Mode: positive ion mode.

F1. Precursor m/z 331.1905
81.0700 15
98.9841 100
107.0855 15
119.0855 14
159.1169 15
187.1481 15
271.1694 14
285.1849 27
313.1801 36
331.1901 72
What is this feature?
Ion formula C20H27O4+; adduct and structure open. RT 562 s.
Peaks: 331.1901 = C20H27O4+ (precursor) | 313.1801 = C20H25O3+ (loss of H2O) | 285.1849 = C19H25O2+ (loss of CH2O2) | 271.1694 = C18H23O2+ (loss of C2H4O2) | 187.1481 = C14H19+ (loss of C6H8O4) | 159.1169 = C12H15+ (loss of C8H12O4) | 119.0855 = C9H11+ | 107.0855 = C8H11+ | 81.0700 = C6H9+

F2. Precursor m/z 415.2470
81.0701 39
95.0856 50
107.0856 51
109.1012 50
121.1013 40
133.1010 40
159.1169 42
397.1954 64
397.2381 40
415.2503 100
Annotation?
Tentative composition C18H40O8P+. A better scan would help confirm this. RT 534 s.
Peaks: 415.2503 = C18H40O8P+ (precursor) | 159.1169 = C12H15+ | 109.1012 = C8H13+ | 107.0856 = C8H11+ | 95.0856 = C7H11+ | 81.0701 = C6H9+

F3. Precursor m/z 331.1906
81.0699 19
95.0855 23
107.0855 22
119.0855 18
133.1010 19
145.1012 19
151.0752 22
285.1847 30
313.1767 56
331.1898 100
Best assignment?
Ion formula C20H27O4+; adduct and structure open. RT 572 s.
Peaks: 331.1898 = C20H27O4+ (precursor) | 285.1847 = C19H25O2+ (loss of CH2O2) | 151.0752 = C9H11O2+ (loss of C11H16O2) | 145.1012 = C11H13+ (loss of C9H14O4) | 119.0855 = C9H11+ | 107.0855 = C8H11+ | 95.0855 = C7H11+ | 81.0699 = C6H9+

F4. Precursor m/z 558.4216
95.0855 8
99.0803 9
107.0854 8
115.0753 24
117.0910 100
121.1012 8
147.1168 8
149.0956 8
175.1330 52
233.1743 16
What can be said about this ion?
[M+NH4]+ of C27H56O10, probably PPG (9), CC(O)COC(C)COC(C)COC(C)COC(C)COC(C)COC(C)COC(C)COC(C)CO. RT 513 s.
Peaks: 233.1743 = C12H25O4+ | 175.1330 = C9H19O3+ | 149.0956 = C10H13O+ | 147.1168 = C11H15+ | 117.0910 = C6H13O2+ | 115.0753 = C6H11O2+ | 107.0854 = C8H11+ | 99.0803 = C6H11O+ | 95.0855 = C7H11+
Chance of each structure for C27H56O10 [M+NH4]+: 78% PPG (9), CC(O)COC(C)COC(C)COC(C)COC(C)COC(C)COC(C)COC(C)COC(C)CO | 22% something else

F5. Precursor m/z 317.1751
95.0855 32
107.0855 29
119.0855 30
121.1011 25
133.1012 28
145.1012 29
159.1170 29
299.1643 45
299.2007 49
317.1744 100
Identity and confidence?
Ion formula C19H25O4+; adduct and structure open. RT 536 s.
Peaks: 317.1744 = C19H25O4+ (precursor) | 299.1643 = C19H23O3+ (loss of H2O) | 159.1170 = C12H15+ (loss of C7H10O4) | 145.1012 = C11H13+ (loss of C8H12O4) | 119.0855 = C9H11+ (loss of C10H14O4) | 107.0855 = C8H11+ | 95.0855 = C7H11+

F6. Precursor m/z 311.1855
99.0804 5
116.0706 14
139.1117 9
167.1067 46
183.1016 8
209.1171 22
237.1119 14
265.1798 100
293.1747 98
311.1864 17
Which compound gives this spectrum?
Ion formula C17H27O5+; adduct and structure open. A better scan would help confirm this. RT 511 s.
Peaks: 311.1864 = C17H27O5+ (precursor) | 293.1747 = C17H25O4+ (loss of H2O) | 265.1798 = C16H25O3+ (loss of CH2O2) | 237.1119 = C13H17O4+ (loss of C4H10O) | 209.1171 = C12H17O3+ (loss of C5H10O2) | 183.1016 = C10H15O3+ (loss of C7H12O2) | 167.1067 = C10H15O2+ (loss of C7H12O3) | 139.1117 = C9H15O+ (loss of C8H12O4) | 99.0804 = C6H11O+

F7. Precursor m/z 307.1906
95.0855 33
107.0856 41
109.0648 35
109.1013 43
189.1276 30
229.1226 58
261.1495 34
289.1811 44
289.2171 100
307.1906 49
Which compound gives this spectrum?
Ion formula C18H27O4+; adduct and structure open. RT 535 s.
Peaks: 307.1906 = C18H27O4+ (precursor) | 229.1226 = C15H17O2+ (loss of C3H10O2) | 189.1276 = C13H17O+ (loss of C5H10O3) | 109.1013 = C8H13+ (loss of C10H14O4) | 109.0648 = C7H9O+ (loss of C11H18O3) | 107.0856 = C8H11+ | 95.0855 = C7H11+

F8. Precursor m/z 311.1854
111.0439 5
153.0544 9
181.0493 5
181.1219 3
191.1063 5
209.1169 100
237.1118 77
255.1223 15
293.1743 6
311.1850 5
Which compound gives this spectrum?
Likely formula C17H26O5 ([M+H]+, ion C17H27O5+). RT 555 s.
Peaks: 311.1850 = C17H27O5+ (precursor) | 293.1743 = C17H25O4+ (loss of H2O) | 255.1223 = C13H19O5+ (loss of C4H8) | 237.1118 = C13H17O4+ (loss of C4H10O) | 209.1169 = C12H17O3+ (loss of C5H10O2) | 191.1063 = C12H15O2+ (loss of C5H12O3) | 181.0493 = C9H9O4+ (loss of C8H18O) | 153.0544 = C8H9O3+ (loss of C9H18O2) | 111.0439 = C6H7O2+

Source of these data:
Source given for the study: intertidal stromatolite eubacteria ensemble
Instrument: Q Exactive
This injection: extract: methanol (100%); material: pool water (dissolved organic matter); site: S5; setting: stromatolite barrage pool; method: C18 reverse phase, positive ESI, Q Exactive
Data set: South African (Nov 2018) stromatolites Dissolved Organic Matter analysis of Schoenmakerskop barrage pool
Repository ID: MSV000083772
